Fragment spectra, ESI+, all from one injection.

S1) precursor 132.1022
86.0966 100 C5H12N+ (loss of CH2O2), 87.1007 12, 88.0194 3, 109.0278 5, 130.0389 8, 132.1017 27 C6H14NO2+ precursor
Interpretation: Likely formula C6H13NO2 ([M+H]+, ion C6H14NO2+). This scan alone may not settle the call. RT = 4.8 min.
Ranked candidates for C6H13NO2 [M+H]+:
  Isoleucine, CCC(C)C(N)C(=O)O (30%)
  Leucine, CC(C)CC(N)C(=O)O (4%)
  something else (66%)

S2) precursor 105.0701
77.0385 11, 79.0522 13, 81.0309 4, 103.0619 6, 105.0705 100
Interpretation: Composition C8H9+; not identified further. RT = 4.9 min

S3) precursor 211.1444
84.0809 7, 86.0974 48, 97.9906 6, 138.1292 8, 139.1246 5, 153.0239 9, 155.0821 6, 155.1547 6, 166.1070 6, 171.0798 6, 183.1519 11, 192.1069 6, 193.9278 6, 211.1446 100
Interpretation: Likely formula C11H18N2O2 ([M+H]+, ion C11H19N2O2+). RT = 5.0 min

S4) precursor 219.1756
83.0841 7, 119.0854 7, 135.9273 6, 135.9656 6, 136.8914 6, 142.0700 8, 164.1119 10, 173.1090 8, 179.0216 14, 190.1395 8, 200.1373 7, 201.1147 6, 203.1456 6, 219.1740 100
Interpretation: Ion formula probably C15H23O+. This scan alone may not settle the call. RT = 5.1 min

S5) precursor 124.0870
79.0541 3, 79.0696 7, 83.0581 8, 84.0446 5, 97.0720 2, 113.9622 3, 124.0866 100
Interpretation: Ion formula probably C6H10N3+. RT = 5.1 min

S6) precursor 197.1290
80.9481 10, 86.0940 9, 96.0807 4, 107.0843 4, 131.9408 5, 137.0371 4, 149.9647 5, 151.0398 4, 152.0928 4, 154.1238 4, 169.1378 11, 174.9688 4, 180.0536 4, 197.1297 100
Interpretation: Likely formula C10H16N2O2 ([M+H]+, ion C10H17N2O2+). RT = 5.4 min

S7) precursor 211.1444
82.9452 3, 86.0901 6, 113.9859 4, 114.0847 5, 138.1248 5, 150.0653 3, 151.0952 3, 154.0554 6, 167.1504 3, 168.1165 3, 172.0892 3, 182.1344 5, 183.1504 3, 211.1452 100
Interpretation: Composition C11H19N2O2+; not identified further. This scan alone may not settle the call. RT = 5.5 min

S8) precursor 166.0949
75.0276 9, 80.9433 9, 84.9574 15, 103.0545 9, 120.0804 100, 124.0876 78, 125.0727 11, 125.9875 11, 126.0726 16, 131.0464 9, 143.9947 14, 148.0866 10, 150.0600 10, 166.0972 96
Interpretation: No confident formula. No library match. RT = 5.6 min

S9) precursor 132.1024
86.0960 100 C5H12N+ (loss of CH2O2), 87.0954 10, 97.0085 5, 106.0159 5, 108.0275 5, 110.0184 5, 116.0422 4, 121.0400 4, 132.1019 35 C6H14NO2+ precursor
Interpretation: Likely formula C6H13NO2 ([M+H]+, ion C6H14NO2+). This scan alone may not settle the call. RT = 5.9 min.
Ranked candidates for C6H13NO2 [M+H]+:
  Leucine, CC(C)CC(N)C(=O)O (47%)
  Isoleucine, CCC(C)C(N)C(=O)O (6%)
  something else (47%)

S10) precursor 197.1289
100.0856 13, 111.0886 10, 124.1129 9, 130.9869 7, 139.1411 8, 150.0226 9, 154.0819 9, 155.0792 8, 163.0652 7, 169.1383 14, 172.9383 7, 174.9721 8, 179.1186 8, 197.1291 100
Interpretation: Ion formula probably C10H17N2O2+. RT = 5.9 min

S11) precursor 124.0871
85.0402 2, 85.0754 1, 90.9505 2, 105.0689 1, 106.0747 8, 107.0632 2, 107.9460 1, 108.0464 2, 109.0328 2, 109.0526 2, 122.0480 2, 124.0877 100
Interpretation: Likely formula C6H9N3 ([M+H]+, ion C6H10N3+). RT = 5.9 min

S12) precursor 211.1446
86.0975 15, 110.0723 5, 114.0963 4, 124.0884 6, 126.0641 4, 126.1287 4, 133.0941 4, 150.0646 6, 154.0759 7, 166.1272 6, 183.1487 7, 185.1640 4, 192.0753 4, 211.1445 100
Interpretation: Likely formula C11H18N2O2 ([M+H]+, ion C11H19N2O2+). RT = 6.0 min

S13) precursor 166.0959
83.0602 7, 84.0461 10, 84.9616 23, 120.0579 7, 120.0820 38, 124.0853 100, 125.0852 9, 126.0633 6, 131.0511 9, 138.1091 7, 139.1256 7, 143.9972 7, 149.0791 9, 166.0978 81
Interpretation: Losses from the precursor: C2H2O to 124.0853. Fragments with one fitting formula: 83.0602 C4H7N2+. No confident formula. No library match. RT = 6.1 min

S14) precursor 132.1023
86.0959 100 C5H12N+ (loss of CH2O2), 97.0101 12, 101.0088 5, 112.0195 3, 132.1032 52 C6H14NO2+ precursor
Interpretation: [M+H]+ of C6H13NO2; a weak lead is Leucine, CC(C)CC(N)C(=O)O or something close to it. This scan alone may not settle the call. RT = 6.4 min.
Ranked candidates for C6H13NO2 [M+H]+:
  Leucine, CC(C)CC(N)C(=O)O (57%)
  Isoleucine, CCC(C)C(N)C(=O)O (6%)
  something else (37%)

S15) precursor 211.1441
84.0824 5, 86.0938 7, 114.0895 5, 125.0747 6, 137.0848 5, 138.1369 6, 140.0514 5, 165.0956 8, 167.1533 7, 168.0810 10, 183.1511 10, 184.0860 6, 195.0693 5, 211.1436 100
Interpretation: Ion formula probably C11H19N2O2+. RT = 6.6 min

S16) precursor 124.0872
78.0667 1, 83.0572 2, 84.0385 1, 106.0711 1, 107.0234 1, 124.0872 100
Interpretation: Ion formula probably C6H10N3+. RT = 6.6 min

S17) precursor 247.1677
107.9666 9, 120.0813 8 C8H10N+ (loss of C4H9N5), 124.0865 100 C6H10N3+ (loss of C6H9N3), 125.0801 8, 125.0941 11, 148.0905 18, 156.0603 8, 165.0897 11, 187.1337 14, 189.0141 8, 189.1268 10 C11H15N3+•, 189.9836 13, 206.1396 22 C10H16N5+ (loss of C2H3N), 212.1462 19
Interpretation: Composition C12H19N6+; not identified further. This scan alone may not settle the call. RT = 6.7 min

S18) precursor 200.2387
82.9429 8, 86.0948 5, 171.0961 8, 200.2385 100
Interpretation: Ion formula probably C13H30N+. This scan alone may not settle the call. RT = 6.8 min

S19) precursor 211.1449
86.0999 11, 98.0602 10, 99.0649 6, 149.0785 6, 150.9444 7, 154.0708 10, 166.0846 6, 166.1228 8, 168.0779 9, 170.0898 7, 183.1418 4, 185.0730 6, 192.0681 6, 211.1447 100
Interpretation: Ion formula probably C11H19N2O2+. RT = 7.1 min

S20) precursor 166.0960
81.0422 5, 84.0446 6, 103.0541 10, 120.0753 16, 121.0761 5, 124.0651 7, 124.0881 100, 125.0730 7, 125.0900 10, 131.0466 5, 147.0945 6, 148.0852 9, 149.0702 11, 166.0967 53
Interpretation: Losses from the precursor: NH3 to 149.0702. Fragments with one fitting formula: 84.0446 C4H6NO+. No confident formula. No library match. RT = 7.1 min

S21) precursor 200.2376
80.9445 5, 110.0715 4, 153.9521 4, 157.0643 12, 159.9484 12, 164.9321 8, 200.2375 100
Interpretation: Ion formula probably C13H30N+. RT = 7.3 min

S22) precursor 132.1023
86.0967 100 C5H12N+ (loss of CH2O2), 87.0981 4, 97.0127 6, 99.0586 5, 107.0107 4, 112.0172 4, 115.9608 3, 132.1008 25 C6H14NO2+ precursor
Interpretation: Likely formula C6H13NO2 ([M+H]+, ion C6H14NO2+). This scan alone may not settle the call. RT = 7.5 min.
Ranked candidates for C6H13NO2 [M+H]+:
  Leucine, CC(C)CC(N)C(=O)O (47%)
  Isoleucine, CCC(C)C(N)C(=O)O (6%)
  something else (47%)

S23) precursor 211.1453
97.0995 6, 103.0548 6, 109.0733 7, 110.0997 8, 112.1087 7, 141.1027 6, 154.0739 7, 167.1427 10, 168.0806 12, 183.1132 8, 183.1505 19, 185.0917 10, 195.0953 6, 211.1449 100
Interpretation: Composition C11H19N2O2+; not identified further. This scan alone may not settle the call. RT = 7.6 min

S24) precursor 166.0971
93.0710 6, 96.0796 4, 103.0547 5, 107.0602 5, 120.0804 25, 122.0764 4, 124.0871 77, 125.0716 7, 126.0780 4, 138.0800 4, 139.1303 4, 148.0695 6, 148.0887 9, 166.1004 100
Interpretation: Losses from the precursor: C2H2O to 124.0871. Formula candidates: C8H12N3O+ (61% of fragment height). The first would be C8H11N3O as [M+H]+. If C8H12N3O+: peaks explained: 125.0716 C6H9N2O+, 124.0871 C6H10N3+, 107.0602 C6H7N2+, 93.0710 C7H9+. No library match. RT = 7.7 min

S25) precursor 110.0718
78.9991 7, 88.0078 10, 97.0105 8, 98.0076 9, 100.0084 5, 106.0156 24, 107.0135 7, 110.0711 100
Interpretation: Ion formula probably C5H8N3+. This scan alone may not settle the call. RT = 7.8 min

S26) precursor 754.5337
95.0876 11, 97.1040 6, 109.0913 6, 120.9675 32, 121.0990 7, 164.0106 35, 578.5158 14, 579.5311 8 C35H72NaO4+ (loss of C5H6NO4P), 591.5331 17, 613.5005 11, 617.5495 100 C38H74NaO4+ (loss of C2H4NO4P), 618.5540 35, 711.4894 12 C38H73NaO8P+ (loss of C2H5N), 754.5359 100 C40H78NNaO8P+ precursor
Interpretation: Tentatively the lipid PE 35:1 (C40H78NO8P, [M+Na]+). This scan alone may not settle the call. RT = 7.8 min

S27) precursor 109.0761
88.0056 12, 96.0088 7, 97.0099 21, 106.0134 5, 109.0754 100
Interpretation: Likely formula C6H8N2 ([M+H]+, ion C6H9N2+). RT = 7.9 min

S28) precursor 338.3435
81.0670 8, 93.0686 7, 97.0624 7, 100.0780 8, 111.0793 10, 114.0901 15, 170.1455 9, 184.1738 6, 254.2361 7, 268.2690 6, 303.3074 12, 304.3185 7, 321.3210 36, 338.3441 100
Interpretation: Composition C22H44NO+; not identified further. This scan alone may not settle the call. RT = 7.9 min

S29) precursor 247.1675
80.9509 7, 83.0631 19, 84.0642 10, 124.0311 7, 124.0878 100 C6H10N3+ (loss of C6H9N3), 132.9973 7, 147.0823 11, 162.1394 8, 189.1138 8 C10H13N4+ (loss of C2H6N2), 193.1450 8 C10H17N4+ (loss of C2H2N2), 202.2240 13, 207.1210 8, 212.0912 9, 247.1637 13
Interpretation: Composition C12H19N6+; not identified further. This scan alone may not settle the call. RT = 8.0 min

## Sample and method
Source: Escherichia coli
MS platform: maXis 4G
Study design: Bacterial isolates cultured from American Gut bloom samples on a plate were analysed by direct injection of untreated culture supernatant. The design is a survey of isolates with solvent and plate blanks, without a treatment comparison.
Preparation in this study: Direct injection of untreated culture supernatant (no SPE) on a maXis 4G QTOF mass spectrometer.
Method: direct injection, maXis 4G
Extract: untreated, no SPE
Material: culture supernatant
Setting: American Gut bloom isolates
Title: AMG Bloom Attack untreated supernatant
